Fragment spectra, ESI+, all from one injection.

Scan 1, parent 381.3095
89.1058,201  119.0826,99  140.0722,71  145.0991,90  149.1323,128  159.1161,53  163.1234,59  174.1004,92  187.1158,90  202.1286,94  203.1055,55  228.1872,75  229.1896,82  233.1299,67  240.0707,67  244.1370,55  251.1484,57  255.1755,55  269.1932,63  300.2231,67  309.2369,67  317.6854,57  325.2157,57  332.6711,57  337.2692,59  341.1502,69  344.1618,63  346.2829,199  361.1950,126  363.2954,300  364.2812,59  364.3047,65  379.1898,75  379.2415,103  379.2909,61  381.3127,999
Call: Precursor loses NH3 to 364.2812. Low-mass fragments fit 159.1161 C12H15+, 149.1323 C11H17+. RT = 4.1 min

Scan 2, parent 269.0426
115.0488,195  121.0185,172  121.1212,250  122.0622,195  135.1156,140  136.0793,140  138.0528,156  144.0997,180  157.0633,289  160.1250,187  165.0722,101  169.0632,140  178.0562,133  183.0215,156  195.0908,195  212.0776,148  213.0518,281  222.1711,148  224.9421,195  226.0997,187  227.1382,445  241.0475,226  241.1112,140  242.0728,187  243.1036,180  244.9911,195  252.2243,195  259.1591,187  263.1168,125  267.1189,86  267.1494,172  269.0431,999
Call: Precursor loses CO to 241.0475. RT = 4.1 min

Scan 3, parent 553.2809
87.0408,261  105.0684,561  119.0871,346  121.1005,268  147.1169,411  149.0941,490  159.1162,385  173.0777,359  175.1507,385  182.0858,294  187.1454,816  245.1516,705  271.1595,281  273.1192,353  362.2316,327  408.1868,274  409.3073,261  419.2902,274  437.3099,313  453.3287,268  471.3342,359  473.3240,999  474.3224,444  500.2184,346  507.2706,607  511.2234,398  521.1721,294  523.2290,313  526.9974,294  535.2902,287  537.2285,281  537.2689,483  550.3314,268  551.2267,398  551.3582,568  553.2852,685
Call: Precursor loses SO3 to 473.3240. Low-mass fragments fit 159.1162 C12H15+, 121.1005 C9H13+. RT = 4.3 min

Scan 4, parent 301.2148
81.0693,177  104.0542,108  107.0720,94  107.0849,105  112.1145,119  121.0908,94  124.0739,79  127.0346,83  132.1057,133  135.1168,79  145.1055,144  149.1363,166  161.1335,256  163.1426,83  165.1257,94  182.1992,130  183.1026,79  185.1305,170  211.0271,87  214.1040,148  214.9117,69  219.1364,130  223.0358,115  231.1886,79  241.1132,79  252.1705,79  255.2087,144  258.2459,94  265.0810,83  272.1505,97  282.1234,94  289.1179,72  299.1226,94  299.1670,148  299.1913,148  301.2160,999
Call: Best ion formula, uncertain: C20H29O2+. RT = 4.4 min

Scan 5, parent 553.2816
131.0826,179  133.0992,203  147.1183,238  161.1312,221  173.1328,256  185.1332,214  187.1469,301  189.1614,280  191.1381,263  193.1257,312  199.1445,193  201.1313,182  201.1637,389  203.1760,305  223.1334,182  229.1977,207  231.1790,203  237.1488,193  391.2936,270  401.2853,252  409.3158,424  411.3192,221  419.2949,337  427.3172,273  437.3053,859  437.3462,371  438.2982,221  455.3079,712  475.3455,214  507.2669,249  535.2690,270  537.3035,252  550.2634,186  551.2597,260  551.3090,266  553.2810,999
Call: Best ion formula, uncertain: C29H45O8S+. RT = 4.7 min

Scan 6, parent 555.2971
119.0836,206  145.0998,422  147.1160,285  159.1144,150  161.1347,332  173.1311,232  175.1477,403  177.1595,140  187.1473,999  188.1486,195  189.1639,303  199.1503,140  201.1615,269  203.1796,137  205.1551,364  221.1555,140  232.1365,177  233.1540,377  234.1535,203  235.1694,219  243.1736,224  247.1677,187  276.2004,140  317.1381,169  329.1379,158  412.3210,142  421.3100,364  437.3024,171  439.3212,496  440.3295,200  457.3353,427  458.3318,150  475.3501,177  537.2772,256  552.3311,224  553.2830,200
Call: The ion is C29H47O8S+. RT = 4.8 min

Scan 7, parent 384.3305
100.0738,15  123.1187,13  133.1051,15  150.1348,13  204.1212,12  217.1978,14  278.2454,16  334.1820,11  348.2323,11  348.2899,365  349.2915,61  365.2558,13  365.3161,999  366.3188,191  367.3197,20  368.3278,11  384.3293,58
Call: Best ion formula, uncertain: C22H43N2O3+. What was isolated is the M+1 isotope of that ion. Confidence 0.53. RT = 4.8 min

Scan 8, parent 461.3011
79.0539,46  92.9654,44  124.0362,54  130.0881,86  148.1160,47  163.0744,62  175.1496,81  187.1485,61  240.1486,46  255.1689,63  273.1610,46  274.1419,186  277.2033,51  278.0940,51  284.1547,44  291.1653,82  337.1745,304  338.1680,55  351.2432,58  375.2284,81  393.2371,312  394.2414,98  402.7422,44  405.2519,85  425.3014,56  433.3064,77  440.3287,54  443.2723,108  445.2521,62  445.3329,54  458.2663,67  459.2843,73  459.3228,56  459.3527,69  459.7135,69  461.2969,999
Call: Precursor loses CO to 433.3064, C5H8 to 393.2371. Low-mass fragments fit 79.0539 C6H7+. RT = 5.0 min

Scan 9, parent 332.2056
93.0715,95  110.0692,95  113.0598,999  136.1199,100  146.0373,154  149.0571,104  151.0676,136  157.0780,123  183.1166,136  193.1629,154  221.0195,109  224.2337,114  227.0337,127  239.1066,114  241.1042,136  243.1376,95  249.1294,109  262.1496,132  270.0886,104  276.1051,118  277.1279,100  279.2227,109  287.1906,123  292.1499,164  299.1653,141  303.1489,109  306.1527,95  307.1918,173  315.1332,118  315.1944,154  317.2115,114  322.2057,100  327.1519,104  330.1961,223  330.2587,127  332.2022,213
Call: Best ion formula, uncertain: C16H30NO6+. Some main peaks are unassigned, so the spectrum may be mixed. RT = 5.0 min

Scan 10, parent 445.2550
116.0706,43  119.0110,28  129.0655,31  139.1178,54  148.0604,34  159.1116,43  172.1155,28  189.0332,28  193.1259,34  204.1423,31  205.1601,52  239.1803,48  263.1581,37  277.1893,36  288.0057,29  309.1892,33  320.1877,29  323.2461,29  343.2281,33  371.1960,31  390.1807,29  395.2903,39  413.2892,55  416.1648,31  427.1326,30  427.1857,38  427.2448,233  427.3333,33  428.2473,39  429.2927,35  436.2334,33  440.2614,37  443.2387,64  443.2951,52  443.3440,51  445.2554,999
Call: Best ion formula, uncertain: C24H38NaO6+. RT = 5.1 min

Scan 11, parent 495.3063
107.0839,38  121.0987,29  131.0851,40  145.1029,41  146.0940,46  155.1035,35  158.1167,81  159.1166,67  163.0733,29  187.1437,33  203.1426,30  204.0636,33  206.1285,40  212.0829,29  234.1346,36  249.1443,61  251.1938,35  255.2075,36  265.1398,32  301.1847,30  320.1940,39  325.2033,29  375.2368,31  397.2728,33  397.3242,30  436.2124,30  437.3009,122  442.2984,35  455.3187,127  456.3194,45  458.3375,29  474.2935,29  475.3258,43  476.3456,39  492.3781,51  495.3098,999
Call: Low-mass fragments fit 159.1166 C12H15+, 158.1167 C8H16NO2+, 131.0851 C10H11+. RT = 5.2 min

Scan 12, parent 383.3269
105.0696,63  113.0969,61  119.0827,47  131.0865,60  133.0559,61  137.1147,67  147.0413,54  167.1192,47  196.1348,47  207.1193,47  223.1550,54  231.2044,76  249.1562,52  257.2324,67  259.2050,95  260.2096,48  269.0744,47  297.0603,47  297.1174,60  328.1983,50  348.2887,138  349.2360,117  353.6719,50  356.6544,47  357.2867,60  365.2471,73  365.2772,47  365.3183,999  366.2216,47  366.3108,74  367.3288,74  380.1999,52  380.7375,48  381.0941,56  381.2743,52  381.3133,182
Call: Precursor loses H2O + NH3 to 348.2887. Low-mass fragments fit 105.0696 C8H9+. RT = 5.5 min

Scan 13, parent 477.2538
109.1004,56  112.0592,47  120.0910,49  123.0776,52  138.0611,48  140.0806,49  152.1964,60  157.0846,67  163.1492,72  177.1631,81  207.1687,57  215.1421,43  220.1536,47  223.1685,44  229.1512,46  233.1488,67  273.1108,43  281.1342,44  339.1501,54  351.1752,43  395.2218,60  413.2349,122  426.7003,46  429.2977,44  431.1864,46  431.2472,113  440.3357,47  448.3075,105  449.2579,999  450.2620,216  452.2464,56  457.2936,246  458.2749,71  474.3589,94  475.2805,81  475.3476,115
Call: Precursor loses CO to 449.2579, CH2O2 to 431.2472. Low-mass fragments fit 109.1004 C8H13+. RT = 5.6 min

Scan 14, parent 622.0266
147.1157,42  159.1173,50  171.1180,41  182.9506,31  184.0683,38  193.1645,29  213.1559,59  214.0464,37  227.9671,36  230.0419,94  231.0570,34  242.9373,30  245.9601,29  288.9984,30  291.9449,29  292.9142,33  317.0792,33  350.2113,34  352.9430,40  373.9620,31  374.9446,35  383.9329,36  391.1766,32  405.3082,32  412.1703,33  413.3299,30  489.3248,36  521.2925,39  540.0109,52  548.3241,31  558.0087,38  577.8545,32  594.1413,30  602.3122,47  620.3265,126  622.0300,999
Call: Precursor loses CH2O2 + H2O to 558.0087. Low-mass fragments fit 147.1157 C11H15+. RT = 5.7 min

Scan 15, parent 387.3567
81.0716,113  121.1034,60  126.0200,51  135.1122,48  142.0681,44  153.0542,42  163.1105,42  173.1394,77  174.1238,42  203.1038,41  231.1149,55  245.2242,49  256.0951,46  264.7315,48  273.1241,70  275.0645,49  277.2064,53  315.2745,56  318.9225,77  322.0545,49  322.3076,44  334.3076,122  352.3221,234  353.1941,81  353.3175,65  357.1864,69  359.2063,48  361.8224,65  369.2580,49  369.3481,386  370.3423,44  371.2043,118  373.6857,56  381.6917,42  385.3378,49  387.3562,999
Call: Low-mass fragments fit 153.0542 C8H9O3+, 135.1122 C5H15N2O2+. RT = 5.8 min

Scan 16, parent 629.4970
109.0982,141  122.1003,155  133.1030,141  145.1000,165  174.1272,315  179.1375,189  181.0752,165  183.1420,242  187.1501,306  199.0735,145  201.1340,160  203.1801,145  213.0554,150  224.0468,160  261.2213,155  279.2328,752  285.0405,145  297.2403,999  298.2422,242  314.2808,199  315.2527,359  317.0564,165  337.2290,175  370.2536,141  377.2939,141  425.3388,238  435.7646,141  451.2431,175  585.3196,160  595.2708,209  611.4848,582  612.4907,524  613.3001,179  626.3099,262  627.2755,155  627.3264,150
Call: The ion is C36H69O8+. A better scan would help confirm this. RT = 5.8 min

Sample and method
Organism or sample type: Mus musculus
Instrument: maXis
Material: feces
Treatment: control with PIC
Project: CalTech murine model autism study
Keywords: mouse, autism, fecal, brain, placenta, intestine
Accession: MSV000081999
